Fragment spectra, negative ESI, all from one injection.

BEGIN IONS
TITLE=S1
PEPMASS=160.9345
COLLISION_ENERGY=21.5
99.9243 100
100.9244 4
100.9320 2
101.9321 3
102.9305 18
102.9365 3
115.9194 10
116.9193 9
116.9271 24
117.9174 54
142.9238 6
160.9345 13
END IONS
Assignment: Likely inorganic or metal-containing ion. The spectrum may be mixed. Observed at 1.6 min.

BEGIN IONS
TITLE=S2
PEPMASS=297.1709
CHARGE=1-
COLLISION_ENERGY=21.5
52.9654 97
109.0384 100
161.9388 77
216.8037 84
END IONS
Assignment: Tentative composition C16H25O5-. The spectrum may be mixed. Observed at 1.5 min.

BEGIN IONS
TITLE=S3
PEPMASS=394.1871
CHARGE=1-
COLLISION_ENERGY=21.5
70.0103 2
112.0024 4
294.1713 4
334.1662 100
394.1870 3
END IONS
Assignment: Tentative composition C20H28NO7-. Observed at 1.6 min.
Peaks: 334.1662 C18H24NO5- | 394.1870 C20H28NO7- precursor

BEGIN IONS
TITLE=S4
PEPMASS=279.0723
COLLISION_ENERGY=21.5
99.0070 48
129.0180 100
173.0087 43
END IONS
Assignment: Tentative composition C10H15O9-. A better scan would help confirm this. Observed at 1.6 min.

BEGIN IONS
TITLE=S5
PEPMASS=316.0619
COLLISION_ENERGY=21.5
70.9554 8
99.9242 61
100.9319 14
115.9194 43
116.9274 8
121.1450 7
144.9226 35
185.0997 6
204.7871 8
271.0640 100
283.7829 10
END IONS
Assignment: Likely inorganic or metal-containing ion. Observed at 1.5 min.

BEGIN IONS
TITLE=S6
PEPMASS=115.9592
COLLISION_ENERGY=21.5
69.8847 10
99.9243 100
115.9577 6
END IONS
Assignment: Likely inorganic or metal-containing ion. A better scan would help confirm this. The spectrum may be mixed. Observed at 1.6 min.

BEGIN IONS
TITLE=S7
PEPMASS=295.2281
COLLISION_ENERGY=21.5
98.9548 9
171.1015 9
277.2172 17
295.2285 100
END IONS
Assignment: The ion is C18H31O3-. A better scan would help confirm this. The spectrum may be mixed. Observed at 1.6 min.

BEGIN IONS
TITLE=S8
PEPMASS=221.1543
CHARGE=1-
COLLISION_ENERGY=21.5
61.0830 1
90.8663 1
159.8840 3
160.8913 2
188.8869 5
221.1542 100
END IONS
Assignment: Likely inorganic or metal-containing ion. A better scan would help confirm this. Observed at 1.6 min.

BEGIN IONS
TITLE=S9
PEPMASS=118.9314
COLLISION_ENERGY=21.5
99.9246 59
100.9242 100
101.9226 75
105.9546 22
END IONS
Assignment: Likely inorganic or metal-containing ion. The spectrum may be mixed. Observed at 1.6 min.

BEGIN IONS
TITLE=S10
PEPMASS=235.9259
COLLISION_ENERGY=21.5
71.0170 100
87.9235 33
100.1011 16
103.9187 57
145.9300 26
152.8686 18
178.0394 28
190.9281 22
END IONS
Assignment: Likely inorganic or metal-containing ion. A better scan would help confirm this. Observed at 1.6 min.

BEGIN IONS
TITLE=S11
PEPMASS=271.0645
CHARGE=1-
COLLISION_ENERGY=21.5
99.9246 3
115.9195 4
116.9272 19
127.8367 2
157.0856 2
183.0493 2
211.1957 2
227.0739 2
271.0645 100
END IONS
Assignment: Likely inorganic or metal-containing ion. Observed at 1.5 min.

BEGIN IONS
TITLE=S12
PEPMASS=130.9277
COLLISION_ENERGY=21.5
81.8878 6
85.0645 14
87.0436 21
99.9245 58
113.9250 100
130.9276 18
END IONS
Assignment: Likely inorganic or metal-containing ion. Observed at 1.5 min.

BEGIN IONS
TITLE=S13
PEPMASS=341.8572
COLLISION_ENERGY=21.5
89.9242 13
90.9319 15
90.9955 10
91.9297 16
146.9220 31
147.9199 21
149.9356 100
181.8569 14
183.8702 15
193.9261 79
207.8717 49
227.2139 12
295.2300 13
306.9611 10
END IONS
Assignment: Likely inorganic or metal-containing ion. Observed at 1.6 min.

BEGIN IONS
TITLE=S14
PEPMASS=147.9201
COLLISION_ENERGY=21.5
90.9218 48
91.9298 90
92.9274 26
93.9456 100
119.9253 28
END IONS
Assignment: Likely inorganic or metal-containing ion. Observed at 1.5 min.

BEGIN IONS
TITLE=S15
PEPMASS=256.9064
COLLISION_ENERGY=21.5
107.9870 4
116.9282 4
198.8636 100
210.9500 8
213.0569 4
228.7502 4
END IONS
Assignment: Likely inorganic or metal-containing ion. A better scan would help confirm this. Observed at 1.6 min.

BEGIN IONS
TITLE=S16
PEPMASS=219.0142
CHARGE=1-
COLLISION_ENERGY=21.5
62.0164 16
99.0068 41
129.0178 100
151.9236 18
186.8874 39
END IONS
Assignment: Tentative composition C7H7O8-. A better scan would help confirm this. Observed at 1.5 min.

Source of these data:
Species: Solanum lycopersicum
Mass spectrometer: Thermo Q Exactive Plus Orbitrap
Run details: material: roots; extract: isopropanol/chloroform/methanol lipid extraction; strain: Moneymaker; treatment: hypoxia (48 h waterlogging); method: C30 reversed phase, negative mode
Title: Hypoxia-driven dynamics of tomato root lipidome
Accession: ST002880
